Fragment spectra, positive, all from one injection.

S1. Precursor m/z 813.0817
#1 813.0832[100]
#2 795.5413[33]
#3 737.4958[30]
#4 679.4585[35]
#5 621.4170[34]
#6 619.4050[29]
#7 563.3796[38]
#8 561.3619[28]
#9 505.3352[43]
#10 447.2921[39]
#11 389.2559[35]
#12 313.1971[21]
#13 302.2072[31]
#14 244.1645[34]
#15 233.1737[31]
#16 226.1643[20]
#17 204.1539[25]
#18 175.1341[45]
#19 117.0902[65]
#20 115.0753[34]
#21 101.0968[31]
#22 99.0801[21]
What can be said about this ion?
Fragments with one fitting formula: 115.0753 C6H11O2+, 99.0801 C6H11O+. tR 8.5 min.

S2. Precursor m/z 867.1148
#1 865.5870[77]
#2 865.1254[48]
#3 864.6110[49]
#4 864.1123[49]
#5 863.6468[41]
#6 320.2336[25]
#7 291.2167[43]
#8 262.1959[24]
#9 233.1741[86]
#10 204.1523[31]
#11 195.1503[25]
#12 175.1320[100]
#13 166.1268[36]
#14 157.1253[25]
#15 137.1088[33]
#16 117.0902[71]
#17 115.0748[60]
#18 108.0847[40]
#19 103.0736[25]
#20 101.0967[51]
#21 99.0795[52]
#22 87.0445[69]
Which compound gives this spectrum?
Fragments with one fitting formula: 115.0748 C6H11O2+, 87.0445 C4H7O2+. tR 8.5 min.

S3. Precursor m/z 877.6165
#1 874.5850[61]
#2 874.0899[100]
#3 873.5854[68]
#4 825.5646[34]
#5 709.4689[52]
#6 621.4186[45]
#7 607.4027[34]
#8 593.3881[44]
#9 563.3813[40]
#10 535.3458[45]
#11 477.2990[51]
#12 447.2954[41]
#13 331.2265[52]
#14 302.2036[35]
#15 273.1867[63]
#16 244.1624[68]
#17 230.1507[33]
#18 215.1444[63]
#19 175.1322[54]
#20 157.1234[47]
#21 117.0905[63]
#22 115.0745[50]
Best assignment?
Fragments with one fitting formula: 117.0905 C6H13O2+. tR 8.5 min.

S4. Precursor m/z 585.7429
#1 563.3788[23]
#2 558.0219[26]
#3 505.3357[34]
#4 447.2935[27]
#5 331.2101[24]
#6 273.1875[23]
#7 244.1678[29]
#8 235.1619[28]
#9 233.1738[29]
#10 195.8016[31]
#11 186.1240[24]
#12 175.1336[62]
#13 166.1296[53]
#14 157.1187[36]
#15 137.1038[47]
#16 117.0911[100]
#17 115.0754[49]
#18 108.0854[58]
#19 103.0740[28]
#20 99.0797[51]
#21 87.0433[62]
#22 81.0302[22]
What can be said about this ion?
Fragments with one fitting formula: 117.0911 C6H13O2+, 115.0754 C6H11O2+, 87.0433 C4H7O2+. tR 8.5 min.

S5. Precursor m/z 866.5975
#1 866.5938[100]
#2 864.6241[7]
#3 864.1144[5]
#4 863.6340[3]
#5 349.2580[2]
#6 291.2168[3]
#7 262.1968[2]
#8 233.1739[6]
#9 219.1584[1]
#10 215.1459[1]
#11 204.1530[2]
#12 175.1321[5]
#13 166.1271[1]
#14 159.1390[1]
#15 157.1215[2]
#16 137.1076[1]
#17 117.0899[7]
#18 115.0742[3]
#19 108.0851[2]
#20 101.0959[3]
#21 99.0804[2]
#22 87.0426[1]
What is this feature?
Fragments with one fitting formula: 137.1076 C8H13N2+, 101.0959 C6H13O+, 99.0804 C6H11O+. tR 8.5 min.

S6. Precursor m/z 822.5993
#1 819.6177[16]
#2 425.3116[14] C24H43NO5+•
#3 349.7554[12]
#4 349.2584[19]
#5 320.2374[14] C23H30N+
#6 291.7187[14]
#7 291.2180[57] C18H29NO2+•
#8 262.1956[58]
#9 233.1749[100] C12H25O4+
#10 204.1526[54]
#11 195.1489[19]
#12 175.1325[80] C9H19O3+
#13 166.1263[30]
#14 159.1374[17] C9H19O2+
#15 157.1215[28] C9H17O2+
#16 137.1067[28]
#17 117.0900[71] C6H13O2+
#18 115.0745[28] C6H11O2+
#19 108.0849[40]
#20 101.0954[20] C6H13O+
#21 99.0796[33] C6H11O+
#22 87.0432[24] C4H7O2+
Annotation?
Best ion formula, uncertain: C47H85NO8P+. tR 8.6 min.

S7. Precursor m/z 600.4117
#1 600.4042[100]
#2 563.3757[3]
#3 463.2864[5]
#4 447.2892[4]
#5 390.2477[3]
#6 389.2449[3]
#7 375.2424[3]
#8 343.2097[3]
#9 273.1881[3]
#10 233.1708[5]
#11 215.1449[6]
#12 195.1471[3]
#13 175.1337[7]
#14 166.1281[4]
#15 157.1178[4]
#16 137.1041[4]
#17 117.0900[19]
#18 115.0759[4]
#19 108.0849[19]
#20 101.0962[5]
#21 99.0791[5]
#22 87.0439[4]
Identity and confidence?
Fragments with one fitting formula: 101.0962 C6H13O+, 87.0439 C4H7O2+. tR 8.5 min.

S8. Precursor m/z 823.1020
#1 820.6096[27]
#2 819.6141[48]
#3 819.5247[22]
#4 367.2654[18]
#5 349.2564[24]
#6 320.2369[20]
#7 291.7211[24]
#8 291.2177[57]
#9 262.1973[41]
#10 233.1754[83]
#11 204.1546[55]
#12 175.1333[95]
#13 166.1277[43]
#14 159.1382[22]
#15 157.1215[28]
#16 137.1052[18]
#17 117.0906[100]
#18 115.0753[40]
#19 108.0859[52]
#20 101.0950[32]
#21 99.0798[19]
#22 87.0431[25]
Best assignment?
Fragments with one fitting formula: 117.0906 C6H13O2+, 115.0753 C6H11O2+, 87.0431 C4H7O2+. tR 8.6 min.

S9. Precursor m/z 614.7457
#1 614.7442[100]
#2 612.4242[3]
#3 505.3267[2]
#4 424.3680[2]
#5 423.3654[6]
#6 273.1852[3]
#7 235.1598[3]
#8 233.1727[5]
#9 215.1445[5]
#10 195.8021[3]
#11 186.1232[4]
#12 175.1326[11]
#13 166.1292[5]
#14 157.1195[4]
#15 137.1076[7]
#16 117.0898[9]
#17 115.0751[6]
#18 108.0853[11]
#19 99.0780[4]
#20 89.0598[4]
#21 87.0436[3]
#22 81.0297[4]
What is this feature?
Fragments with one fitting formula: 137.1076 C8H13N2+, 115.0751 C6H11O2+, 89.0598 C4H9O2+, 87.0436 C4H7O2+. Possible markers: 89.0598 (polyethylene glycol unit). tR 8.5 min.

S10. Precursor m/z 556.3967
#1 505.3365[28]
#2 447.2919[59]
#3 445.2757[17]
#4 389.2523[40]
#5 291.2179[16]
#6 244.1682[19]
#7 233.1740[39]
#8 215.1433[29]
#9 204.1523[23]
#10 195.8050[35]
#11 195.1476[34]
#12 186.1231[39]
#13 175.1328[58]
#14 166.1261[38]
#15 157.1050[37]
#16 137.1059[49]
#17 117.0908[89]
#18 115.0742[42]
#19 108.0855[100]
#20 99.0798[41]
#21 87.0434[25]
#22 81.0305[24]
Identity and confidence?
Fragments with one fitting formula: 117.0908 C6H13O2+, 87.0434 C4H7O2+. tR 8.6 min.

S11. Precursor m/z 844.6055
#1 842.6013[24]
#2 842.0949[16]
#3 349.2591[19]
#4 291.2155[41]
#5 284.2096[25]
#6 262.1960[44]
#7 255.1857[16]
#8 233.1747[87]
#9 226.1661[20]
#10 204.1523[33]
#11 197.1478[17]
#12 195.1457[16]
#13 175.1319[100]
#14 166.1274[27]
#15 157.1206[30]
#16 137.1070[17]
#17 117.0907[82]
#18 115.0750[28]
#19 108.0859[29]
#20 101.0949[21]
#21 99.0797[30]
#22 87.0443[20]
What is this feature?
Fragments with one fitting formula: 137.1070 C8H13N2+, 117.0907 C6H13O2+, 115.0750 C6H11O2+, 87.0443 C4H7O2+. tR 8.6 min.

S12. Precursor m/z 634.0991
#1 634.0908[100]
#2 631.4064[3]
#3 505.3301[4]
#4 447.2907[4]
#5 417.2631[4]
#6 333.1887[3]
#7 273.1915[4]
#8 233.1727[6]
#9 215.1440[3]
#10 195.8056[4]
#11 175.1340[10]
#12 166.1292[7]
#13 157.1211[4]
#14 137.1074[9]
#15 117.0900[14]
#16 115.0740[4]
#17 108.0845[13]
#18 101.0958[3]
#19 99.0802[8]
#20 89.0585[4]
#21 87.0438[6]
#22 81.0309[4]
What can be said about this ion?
Fragments with one fitting formula: 137.1074 C8H13N2+, 101.0958 C6H13O+, 99.0802 C6H11O+, 87.0438 C4H7O2+. tR 8.6 min.

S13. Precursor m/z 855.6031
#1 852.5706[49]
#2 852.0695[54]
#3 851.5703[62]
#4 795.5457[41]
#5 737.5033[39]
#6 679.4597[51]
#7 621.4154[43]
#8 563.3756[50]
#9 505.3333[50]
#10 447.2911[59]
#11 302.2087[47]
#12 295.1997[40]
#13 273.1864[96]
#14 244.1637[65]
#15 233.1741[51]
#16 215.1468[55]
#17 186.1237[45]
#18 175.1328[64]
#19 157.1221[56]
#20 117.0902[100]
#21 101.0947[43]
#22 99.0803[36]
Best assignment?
Fragments with one fitting formula: 157.1221 C9H17O2+, 99.0803 C6H11O+. tR 8.5 min.

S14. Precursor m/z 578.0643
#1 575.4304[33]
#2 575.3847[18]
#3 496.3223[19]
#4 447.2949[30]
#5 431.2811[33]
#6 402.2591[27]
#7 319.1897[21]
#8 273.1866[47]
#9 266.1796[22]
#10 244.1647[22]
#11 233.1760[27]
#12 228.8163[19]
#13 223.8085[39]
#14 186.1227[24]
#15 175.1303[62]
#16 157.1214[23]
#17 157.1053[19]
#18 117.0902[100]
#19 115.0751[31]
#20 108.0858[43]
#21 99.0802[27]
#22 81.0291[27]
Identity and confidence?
Fragments with one fitting formula: 115.0751 C6H11O2+, 99.0802 C6H11O+. tR 8.6 min.

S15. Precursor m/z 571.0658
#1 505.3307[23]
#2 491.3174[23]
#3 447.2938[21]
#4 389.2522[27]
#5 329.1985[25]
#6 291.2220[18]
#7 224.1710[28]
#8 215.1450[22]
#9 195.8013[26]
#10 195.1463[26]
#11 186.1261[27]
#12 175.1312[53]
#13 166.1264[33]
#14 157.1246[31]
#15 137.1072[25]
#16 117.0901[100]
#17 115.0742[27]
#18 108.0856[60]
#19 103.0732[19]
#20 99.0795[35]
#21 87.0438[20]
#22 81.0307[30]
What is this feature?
Fragments with one fitting formula: 137.1072 C8H13N2+, 87.0438 C4H7O2+. tR 8.6 min.

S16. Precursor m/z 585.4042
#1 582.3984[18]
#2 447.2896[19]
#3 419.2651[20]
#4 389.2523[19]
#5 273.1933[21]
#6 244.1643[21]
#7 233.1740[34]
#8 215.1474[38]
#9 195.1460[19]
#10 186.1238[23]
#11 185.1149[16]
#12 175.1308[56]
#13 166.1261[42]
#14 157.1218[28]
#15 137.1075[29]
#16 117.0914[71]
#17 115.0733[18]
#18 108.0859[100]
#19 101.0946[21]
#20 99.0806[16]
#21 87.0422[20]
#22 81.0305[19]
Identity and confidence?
Fragments with one fitting formula: 157.1218 C9H17O2+, 137.1075 C8H13N2+, 117.0914 C6H13O2+, 99.0806 C6H11O+. tR 8.5 min.

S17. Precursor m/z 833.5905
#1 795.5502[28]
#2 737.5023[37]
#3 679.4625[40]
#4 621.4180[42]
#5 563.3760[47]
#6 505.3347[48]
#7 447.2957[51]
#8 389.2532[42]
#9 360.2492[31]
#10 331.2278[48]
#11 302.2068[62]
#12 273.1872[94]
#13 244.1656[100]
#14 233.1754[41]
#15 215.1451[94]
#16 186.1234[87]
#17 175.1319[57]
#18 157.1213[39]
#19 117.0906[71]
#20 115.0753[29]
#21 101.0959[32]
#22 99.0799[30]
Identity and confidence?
Fragments with one fitting formula: 117.0906 C6H13O2+, 115.0753 C6H11O2+, 101.0959 C6H13O+, 99.0799 C6H11O+. tR 8.6 min.

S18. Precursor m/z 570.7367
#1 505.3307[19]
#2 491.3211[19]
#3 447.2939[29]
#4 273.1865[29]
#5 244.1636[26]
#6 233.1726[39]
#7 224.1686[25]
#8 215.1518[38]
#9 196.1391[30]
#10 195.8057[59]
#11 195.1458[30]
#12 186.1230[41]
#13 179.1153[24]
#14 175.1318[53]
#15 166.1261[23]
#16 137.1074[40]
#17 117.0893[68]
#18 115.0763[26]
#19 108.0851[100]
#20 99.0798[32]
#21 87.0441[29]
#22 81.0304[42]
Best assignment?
Fragments with one fitting formula: 137.1074 C8H13N2+, 87.0441 C4H7O2+. tR 8.6 min.

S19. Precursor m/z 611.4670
#1 611.4726[4]
#2 609.7323[5]
#3 609.3984[7]
#4 505.3431[3]
#5 425.3664[5]
#6 424.3651[36]
#7 423.3622[100] C30H47O+
#8 405.3502[3]
#9 233.1802[3]
#10 175.1328[8] C9H19O3+
#11 166.1276[3]
#12 117.0907[12] C6H13O2+
#13 115.0747[4]
#14 108.0873[4]
#15 101.0597[3]
#16 99.0792[5] C6H11O+
What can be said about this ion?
Best ion formula, uncertain: C39H63O5+. This scan alone may not settle the call. (p = 0.82). tR 8.6 min.

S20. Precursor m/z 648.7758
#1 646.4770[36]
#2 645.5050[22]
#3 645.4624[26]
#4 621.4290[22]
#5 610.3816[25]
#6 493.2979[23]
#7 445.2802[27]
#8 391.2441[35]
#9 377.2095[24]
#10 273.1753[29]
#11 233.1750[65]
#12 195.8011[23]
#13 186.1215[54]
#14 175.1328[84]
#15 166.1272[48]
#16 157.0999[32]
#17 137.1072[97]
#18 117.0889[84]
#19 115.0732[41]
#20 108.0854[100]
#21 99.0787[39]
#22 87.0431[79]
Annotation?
Fragments with one fitting formula: 137.1072 C8H13N2+, 87.0431 C4H7O2+. tR 8.6 min.

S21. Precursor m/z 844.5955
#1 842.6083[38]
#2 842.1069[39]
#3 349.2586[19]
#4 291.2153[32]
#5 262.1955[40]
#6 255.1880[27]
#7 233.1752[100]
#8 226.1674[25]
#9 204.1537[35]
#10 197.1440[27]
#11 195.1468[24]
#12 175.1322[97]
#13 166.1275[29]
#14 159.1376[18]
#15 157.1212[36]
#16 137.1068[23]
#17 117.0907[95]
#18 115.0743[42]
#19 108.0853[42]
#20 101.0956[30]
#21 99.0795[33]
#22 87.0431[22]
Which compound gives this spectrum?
Fragments with one fitting formula: 159.1376 C9H19O2+, 137.1068 C8H13N2+, 117.0907 C6H13O2+, 101.0956 C6H13O+, 87.0431 C4H7O2+. tR 8.6 min.

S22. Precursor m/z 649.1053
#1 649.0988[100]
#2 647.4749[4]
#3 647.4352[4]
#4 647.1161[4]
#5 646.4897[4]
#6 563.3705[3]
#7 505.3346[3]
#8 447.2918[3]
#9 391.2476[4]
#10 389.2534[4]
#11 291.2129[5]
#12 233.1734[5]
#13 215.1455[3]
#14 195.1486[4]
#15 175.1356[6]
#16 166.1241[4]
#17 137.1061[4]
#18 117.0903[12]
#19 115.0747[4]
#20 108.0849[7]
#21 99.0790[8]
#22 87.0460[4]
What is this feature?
No confident match or formula. tR 8.6 min.
